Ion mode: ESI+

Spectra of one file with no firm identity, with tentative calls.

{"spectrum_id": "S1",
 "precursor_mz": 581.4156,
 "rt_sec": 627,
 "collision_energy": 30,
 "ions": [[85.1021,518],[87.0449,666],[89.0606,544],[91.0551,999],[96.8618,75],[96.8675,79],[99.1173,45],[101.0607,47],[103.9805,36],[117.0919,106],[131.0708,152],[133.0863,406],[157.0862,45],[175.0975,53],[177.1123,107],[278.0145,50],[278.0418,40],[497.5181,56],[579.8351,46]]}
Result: Small ions: 91.0551 C7H7+, 89.0606 C4H9O2+, 87.0449 C4H7O2+. Possible markers: 91.0551 (benzyl or tropylium), 89.0606 (polyethylene glycol unit). Formula: undetermined. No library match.

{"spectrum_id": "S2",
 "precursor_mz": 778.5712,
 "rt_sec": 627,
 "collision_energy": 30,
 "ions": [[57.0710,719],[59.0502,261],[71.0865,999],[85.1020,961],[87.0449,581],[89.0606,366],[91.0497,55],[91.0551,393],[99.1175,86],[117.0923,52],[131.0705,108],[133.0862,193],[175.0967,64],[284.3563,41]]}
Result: Small ions: 87.0449 C4H7O2+, 85.1020 C6H13+, 71.0865 C5H11+. Formula: undetermined. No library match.

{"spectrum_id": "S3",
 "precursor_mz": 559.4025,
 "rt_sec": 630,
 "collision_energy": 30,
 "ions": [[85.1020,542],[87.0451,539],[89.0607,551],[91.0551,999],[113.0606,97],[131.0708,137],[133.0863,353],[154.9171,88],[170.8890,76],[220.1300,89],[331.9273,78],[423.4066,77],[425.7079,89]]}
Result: Small ions: 91.0551 C7H7+, 89.0607 C4H9O2+, 85.1020 C6H13+. Possible markers: 91.0551 (benzyl or tropylium), 89.0607 (polyethylene glycol unit). Formula: undetermined. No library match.

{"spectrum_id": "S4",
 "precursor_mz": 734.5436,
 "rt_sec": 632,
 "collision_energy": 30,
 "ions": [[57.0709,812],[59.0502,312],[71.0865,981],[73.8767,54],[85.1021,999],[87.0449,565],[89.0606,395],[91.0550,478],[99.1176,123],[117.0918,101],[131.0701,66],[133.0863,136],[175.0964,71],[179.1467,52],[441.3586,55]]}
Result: Small ions: 87.0449 C4H7O2+, 85.1021 C6H13+, 71.0865 C5H11+. Formula: undetermined. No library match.

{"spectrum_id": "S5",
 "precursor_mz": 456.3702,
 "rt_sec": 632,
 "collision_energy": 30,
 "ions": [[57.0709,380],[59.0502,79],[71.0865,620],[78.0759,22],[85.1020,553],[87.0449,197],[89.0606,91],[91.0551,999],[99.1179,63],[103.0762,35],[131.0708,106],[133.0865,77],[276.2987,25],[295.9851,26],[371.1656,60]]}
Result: Small ions: 91.0551 C7H7+, 85.1020 C6H13+, 71.0865 C5H11+. Possible markers: 91.0551 (benzyl or tropylium). Ranked ion formulas (unconfirmed): C26H50NO5+ (score 0.89, explains 73%). The first would be C26H49NO5 as [M+H]+. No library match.

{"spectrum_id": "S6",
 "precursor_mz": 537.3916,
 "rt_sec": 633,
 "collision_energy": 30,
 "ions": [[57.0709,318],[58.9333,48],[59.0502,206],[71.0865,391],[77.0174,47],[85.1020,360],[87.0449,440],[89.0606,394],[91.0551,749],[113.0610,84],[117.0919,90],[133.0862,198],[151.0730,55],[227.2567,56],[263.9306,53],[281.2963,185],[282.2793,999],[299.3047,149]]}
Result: Small ions: 91.0551 C7H7+, 89.0606 C4H9O2+, 87.0449 C4H7O2+. Possible markers: 91.0551 (benzyl or tropylium), 89.0606 (polyethylene glycol unit). Formula: undetermined. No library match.

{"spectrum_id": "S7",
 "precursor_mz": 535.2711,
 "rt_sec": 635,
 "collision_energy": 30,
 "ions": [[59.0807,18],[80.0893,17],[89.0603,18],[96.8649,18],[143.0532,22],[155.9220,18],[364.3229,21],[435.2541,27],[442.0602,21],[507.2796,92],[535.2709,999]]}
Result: Small ions: 89.0603 C4H9O2+. Possible markers: 89.0603 (polyethylene glycol unit). Ranked ion formulas (unconfirmed): C27H44NaO7S+ (score 0.08, explains 48%). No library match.

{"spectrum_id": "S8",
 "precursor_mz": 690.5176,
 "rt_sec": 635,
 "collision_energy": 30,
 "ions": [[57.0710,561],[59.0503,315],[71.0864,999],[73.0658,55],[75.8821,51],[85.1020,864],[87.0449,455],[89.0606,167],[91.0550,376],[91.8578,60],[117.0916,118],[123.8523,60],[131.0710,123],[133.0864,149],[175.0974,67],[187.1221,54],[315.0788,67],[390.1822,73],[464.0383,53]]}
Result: Small ions: 87.0449 C4H7O2+, 85.1020 C6H13+, 71.0864 C5H11+. Formula: undetermined. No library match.

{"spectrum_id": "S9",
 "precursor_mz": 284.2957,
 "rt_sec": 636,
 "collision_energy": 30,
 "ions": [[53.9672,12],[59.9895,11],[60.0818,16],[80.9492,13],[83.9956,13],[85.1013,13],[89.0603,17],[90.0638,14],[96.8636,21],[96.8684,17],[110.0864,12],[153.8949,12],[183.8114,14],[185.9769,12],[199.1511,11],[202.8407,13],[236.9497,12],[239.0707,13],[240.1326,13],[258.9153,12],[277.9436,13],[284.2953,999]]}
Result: Peaks explained: 85.1013 C6H13+, 60.0818 C3H10N+. Ion formula probably C18H38NO+.

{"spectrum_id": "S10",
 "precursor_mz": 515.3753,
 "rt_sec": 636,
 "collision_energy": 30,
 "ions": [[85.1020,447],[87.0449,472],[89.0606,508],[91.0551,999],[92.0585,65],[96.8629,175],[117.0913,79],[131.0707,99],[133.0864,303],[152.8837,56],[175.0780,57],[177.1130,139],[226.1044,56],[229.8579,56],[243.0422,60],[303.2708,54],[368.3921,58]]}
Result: Small ions: 91.0551 C7H7+, 89.0606 C4H9O2+, 87.0449 C4H7O2+. Possible markers: 91.0551 (benzyl or tropylium), 89.0606 (polyethylene glycol unit). Formula: undetermined. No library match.

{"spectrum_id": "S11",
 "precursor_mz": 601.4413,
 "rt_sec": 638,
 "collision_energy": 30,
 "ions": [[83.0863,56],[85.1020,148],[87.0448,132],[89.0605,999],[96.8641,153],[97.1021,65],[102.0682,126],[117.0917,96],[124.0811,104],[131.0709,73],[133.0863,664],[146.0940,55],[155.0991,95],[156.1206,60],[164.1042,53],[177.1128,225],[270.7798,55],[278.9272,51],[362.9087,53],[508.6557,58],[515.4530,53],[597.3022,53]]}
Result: Small ions: 133.0863 C6H13O3+, 89.0605 C4H9O2+, 85.1020 C6H13+. Possible markers: 133.0863 (polyethylene glycol unit), 89.0605 (polyethylene glycol unit). Formula: undetermined. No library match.

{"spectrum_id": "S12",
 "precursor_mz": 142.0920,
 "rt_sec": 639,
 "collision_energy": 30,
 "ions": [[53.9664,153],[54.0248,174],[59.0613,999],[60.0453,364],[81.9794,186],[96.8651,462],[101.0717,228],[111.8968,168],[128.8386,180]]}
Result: Formula: undetermined. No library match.

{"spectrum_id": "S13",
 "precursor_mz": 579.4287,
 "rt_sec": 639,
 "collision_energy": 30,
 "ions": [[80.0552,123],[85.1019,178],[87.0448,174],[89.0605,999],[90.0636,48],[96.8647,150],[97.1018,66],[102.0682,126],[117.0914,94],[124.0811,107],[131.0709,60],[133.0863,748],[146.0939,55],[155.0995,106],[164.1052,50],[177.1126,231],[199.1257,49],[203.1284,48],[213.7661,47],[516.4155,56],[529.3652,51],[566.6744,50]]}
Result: Small ions: 133.0863 C6H13O3+, 89.0605 C4H9O2+, 85.1019 C6H13+. Possible markers: 133.0863 (polyethylene glycol unit), 89.0605 (polyethylene glycol unit). Ranked ion formulas (unconfirmed): C34H59O7+ (score 0.17, explains 69%). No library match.

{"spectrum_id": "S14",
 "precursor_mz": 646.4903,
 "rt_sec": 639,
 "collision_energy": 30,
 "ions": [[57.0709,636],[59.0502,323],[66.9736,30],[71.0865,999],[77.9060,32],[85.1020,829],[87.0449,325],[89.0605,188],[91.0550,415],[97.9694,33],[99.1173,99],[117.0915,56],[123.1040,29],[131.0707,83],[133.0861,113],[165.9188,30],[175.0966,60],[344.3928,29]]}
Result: Small ions: 91.0550 C7H7+, 85.1020 C6H13+, 71.0865 C5H11+. Possible markers: 91.0550 (benzyl or tropylium). Formula: undetermined. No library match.

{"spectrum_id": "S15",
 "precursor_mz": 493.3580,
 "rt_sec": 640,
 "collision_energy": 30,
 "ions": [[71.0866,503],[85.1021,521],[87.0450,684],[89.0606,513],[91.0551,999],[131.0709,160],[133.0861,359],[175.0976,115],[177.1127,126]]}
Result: Small ions: 91.0551 C7H7+, 87.0450 C4H7O2+, 85.1021 C6H13+. Possible markers: 91.0551 (benzyl or tropylium). Formula: undetermined. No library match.

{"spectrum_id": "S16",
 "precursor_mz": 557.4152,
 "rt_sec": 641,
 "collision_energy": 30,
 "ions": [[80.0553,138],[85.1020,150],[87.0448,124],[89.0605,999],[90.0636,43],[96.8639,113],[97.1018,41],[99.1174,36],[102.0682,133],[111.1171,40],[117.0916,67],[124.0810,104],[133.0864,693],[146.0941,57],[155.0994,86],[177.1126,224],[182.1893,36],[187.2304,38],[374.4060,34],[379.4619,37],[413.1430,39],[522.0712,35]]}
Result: Small ions: 133.0864 C6H13O3+, 89.0605 C4H9O2+, 85.1020 C6H13+. Possible markers: 133.0864 (polyethylene glycol unit), 89.0605 (polyethylene glycol unit). Formula: undetermined. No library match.

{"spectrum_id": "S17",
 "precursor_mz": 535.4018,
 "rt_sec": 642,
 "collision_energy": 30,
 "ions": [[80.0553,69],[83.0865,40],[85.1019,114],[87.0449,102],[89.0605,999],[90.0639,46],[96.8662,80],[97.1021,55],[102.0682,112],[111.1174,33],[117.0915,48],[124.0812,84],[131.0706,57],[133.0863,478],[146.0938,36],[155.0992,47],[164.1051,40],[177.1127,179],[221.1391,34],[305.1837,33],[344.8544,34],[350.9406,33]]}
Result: Small ions: 133.0863 C6H13O3+, 89.0605 C4H9O2+, 85.1019 C6H13+. Possible markers: 133.0863 (polyethylene glycol unit), 89.0605 (polyethylene glycol unit). Formula: undetermined. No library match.

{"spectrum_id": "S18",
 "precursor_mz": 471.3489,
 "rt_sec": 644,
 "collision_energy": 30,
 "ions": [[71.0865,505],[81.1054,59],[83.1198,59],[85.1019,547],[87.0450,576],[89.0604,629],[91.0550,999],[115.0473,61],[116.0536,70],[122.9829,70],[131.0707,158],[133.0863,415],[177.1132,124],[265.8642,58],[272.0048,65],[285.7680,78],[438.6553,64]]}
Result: Small ions: 91.0550 C7H7+, 89.0604 C4H9O2+, 87.0450 C4H7O2+. Possible markers: 91.0550 (benzyl or tropylium), 89.0604 (polyethylene glycol unit). Formula: undetermined. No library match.

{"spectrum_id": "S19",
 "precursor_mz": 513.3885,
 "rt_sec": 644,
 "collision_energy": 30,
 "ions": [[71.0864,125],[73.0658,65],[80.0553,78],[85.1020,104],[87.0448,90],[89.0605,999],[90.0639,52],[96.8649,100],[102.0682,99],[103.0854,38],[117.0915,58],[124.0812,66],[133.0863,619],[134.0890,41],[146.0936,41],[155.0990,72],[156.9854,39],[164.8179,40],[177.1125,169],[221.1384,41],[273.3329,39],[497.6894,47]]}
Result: Small ions: 133.0863 C6H13O3+, 89.0605 C4H9O2+, 71.0864 C5H11+. Possible markers: 133.0863 (polyethylene glycol unit), 89.0605 (polyethylene glycol unit). Formula: undetermined. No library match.

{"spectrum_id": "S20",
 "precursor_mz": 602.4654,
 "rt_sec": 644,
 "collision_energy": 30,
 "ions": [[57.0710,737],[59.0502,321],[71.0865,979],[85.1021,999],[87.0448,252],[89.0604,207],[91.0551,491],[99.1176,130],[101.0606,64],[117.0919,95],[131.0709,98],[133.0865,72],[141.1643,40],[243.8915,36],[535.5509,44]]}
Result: Ion formula probably C33H64NO8+. This spectrum alone may not be enough to confirm it. (p = 0.53)

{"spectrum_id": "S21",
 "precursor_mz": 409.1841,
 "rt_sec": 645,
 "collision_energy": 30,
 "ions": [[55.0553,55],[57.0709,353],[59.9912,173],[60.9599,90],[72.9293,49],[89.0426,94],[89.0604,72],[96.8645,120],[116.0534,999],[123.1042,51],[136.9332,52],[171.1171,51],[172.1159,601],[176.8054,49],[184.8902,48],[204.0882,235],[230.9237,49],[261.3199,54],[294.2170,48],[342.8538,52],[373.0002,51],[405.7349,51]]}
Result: Small ions: 171.1171 C13H15+, 89.0604 C4H9O2+. Formula: undetermined. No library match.

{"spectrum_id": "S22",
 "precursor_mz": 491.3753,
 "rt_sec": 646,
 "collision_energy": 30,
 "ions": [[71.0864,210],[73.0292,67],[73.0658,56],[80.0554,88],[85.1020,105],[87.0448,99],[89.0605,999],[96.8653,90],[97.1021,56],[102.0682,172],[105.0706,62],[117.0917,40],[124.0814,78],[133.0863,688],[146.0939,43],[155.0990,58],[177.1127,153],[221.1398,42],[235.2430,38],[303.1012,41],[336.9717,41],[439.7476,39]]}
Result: Small ions: 133.0863 C6H13O3+, 89.0605 C4H9O2+, 71.0864 C5H11+. Possible markers: 133.0863 (polyethylene glycol unit), 89.0605 (polyethylene glycol unit). Formula: undetermined. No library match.
